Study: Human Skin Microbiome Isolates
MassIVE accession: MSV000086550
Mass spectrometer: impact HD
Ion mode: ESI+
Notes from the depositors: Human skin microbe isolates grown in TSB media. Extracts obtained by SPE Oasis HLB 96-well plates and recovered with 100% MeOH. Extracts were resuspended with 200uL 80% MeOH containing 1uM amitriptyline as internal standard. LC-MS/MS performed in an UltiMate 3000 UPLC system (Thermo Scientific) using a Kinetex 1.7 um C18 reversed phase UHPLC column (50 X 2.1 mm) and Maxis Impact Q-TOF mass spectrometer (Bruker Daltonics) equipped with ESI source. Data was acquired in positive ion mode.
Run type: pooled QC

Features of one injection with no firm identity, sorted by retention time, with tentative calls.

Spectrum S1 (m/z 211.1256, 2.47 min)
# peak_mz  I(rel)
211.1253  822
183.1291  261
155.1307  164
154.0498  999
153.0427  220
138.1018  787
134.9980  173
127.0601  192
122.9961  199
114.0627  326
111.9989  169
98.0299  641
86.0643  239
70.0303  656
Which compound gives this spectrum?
Losses from the precursor: CO to 183.1291.

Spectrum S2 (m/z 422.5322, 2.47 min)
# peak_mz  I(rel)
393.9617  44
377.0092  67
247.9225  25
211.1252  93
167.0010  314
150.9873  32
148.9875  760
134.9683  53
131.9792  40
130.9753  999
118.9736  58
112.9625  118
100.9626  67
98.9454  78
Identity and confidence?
Likely inorganic or metal-containing ion. (p = 0.80)

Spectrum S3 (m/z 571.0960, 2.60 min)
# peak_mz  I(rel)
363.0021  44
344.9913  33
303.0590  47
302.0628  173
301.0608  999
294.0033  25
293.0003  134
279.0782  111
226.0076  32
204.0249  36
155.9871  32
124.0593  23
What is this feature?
Tentative formulas, best first: C25H23N4O8S2+, score 0.08.

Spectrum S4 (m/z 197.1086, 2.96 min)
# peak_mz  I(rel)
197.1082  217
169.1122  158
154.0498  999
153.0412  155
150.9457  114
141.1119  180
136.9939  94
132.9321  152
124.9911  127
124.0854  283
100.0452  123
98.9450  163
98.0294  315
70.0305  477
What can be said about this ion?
Losses from the precursor: CO to 169.1122.

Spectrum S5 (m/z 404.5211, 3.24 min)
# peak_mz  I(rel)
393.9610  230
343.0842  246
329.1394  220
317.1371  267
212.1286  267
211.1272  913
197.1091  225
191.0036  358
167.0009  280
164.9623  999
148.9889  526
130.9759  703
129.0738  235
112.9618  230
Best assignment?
Likely inorganic or metal-containing ion. A better scan would help confirm this. (p = 0.78)

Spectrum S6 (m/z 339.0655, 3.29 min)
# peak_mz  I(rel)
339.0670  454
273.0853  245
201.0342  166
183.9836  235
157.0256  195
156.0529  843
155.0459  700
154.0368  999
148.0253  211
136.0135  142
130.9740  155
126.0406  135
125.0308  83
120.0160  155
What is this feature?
Not annotated.

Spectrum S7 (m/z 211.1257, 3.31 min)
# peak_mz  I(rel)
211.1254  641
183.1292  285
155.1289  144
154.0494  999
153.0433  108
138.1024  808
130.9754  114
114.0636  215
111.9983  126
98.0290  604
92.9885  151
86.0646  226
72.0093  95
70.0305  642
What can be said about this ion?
Unassigned.

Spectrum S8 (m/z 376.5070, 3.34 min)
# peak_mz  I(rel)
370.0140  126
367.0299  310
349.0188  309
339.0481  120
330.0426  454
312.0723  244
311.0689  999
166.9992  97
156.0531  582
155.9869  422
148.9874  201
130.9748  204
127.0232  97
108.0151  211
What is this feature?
Likely inorganic or metal-containing ion. A better scan would help confirm this. (p = 0.78)

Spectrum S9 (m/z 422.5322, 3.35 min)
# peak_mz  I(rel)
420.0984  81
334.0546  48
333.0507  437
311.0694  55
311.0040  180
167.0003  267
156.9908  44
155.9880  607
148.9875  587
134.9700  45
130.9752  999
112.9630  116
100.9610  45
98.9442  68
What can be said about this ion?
Likely inorganic or metal-containing ion. A better scan would help confirm this. (p = 0.78)

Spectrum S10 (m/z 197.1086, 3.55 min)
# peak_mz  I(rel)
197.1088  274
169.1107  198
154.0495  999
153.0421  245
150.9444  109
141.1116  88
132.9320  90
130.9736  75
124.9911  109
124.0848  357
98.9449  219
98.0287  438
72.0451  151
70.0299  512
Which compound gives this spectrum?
No confident match or formula.

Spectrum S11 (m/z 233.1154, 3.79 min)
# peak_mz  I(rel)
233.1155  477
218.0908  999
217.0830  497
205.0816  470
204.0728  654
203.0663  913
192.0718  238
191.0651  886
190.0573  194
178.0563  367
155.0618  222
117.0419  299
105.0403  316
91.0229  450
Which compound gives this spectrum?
Unknown.

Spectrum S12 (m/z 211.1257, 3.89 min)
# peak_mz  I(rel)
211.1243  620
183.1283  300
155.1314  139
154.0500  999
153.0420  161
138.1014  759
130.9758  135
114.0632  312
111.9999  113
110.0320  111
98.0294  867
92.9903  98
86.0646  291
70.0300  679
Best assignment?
No confident match or formula.

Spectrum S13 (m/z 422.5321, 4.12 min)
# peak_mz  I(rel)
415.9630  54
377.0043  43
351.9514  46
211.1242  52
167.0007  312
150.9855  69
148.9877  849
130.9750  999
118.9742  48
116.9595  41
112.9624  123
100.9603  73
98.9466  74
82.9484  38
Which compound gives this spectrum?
Likely inorganic or metal-containing ion. (p = 0.80)

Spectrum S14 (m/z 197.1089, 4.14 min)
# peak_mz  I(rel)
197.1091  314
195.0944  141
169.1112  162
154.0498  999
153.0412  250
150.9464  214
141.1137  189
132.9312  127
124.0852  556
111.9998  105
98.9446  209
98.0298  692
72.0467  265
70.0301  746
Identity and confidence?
No confident match or formula.

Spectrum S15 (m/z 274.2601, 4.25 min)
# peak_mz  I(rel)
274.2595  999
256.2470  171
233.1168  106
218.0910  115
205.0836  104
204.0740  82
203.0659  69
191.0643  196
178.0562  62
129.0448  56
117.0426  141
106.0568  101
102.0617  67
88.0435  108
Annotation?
Unknown.

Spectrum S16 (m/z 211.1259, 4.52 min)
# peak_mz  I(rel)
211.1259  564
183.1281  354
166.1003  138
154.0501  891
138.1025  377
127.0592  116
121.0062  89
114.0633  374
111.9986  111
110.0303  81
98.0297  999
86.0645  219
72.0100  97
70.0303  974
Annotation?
Unassigned.

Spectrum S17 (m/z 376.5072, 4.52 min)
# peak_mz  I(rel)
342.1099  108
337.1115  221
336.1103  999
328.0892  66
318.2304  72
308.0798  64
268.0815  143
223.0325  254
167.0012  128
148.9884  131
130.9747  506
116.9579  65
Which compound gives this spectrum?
Likely inorganic or metal-containing ion. A better scan would help confirm this. (p = 0.78)

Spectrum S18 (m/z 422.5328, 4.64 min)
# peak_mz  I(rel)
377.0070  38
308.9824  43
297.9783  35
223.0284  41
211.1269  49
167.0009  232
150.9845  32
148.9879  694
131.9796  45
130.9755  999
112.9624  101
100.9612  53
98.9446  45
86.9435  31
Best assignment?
Likely inorganic or metal-containing ion. (p = 0.80)

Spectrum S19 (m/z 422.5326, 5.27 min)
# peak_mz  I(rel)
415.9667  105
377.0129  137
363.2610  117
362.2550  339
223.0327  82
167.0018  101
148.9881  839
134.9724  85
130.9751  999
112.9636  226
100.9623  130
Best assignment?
Likely inorganic or metal-containing ion. A better scan would help confirm this. (p = 0.78)

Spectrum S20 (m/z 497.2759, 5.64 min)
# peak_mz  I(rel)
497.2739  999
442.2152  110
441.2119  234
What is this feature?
Ion formula probably C26H34N8NaO+. A better scan would help confirm this. (p = 0.78).
Peak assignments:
497.2739: C26H34N8NaO+ precursor
441.2119: C22H26N8NaO+ (C4H8 lost)

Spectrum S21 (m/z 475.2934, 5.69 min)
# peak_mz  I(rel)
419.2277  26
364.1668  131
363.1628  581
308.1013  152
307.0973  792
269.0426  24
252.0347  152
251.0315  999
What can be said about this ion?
Ion formula probably C26H35N8O+. This ion alone may not settle the call. Some main peaks are unassigned, so the spectrum may be mixed.

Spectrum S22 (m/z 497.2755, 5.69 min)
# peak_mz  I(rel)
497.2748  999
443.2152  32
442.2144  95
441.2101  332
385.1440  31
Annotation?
Ion formula probably C26H34N8NaO+. A better scan would help confirm this.

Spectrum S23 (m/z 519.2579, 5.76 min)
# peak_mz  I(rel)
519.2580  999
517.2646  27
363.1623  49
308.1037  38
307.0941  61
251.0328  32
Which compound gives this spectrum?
Ion formula probably C27H36N4NaO5+. This ion alone may not settle the call. (p = 0.64).
Peak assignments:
519.2580: C27H36N4NaO5+ precursor
363.1623: C26H21NO+•
308.1037: C17H14N3O3+
307.0941: C17H16NaO4+

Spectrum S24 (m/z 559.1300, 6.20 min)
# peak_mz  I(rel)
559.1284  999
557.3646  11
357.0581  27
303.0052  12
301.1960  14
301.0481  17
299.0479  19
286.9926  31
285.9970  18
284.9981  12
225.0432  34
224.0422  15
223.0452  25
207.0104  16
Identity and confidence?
Ion formula probably C26H25ClN6NaO3S+. A better scan would help confirm this. (p = 0.69).
Chance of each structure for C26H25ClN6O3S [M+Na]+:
N#CCCN(C1CCCC1)S(=O)(=O)c1ccc(Nc2ncc3c(n2)-c2ccc(Cl)cc2NC(=O)C3)cc1 0.08
[C-]#[N+]CCN(C1CCCC1)S(=O)(=O)c1ccc(Nc2ncc3c(n2)-c2ccc(Cl)cc2NC(=O)C3)cc1 0.03
not listed 0.89

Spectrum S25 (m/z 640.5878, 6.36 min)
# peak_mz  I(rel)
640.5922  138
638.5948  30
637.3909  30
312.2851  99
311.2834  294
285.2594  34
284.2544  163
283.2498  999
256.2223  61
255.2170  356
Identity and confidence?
Ion formula probably C39H78NO5+. (p = 0.69)

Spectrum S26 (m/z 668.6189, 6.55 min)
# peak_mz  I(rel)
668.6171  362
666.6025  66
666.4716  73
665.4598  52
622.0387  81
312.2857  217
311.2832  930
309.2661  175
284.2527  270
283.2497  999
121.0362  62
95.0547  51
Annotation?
Ion formula probably C41H82NO5+. A better scan would help confirm this.

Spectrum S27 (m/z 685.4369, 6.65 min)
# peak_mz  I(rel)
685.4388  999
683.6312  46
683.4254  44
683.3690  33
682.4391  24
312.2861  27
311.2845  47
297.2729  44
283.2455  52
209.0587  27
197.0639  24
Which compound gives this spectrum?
Ion formula probably C42H63NaO4P+. A better scan would help confirm this.

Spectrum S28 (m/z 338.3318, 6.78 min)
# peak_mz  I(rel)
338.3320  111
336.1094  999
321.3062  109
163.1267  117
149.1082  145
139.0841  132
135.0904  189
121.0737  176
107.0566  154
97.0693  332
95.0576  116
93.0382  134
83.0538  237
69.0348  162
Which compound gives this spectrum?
Unknown.

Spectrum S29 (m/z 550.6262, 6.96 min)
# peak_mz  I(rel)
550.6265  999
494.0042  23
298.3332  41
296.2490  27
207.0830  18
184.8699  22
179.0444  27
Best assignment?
Likely inorganic or metal-containing ion. A better scan would help confirm this. (p = 0.78)
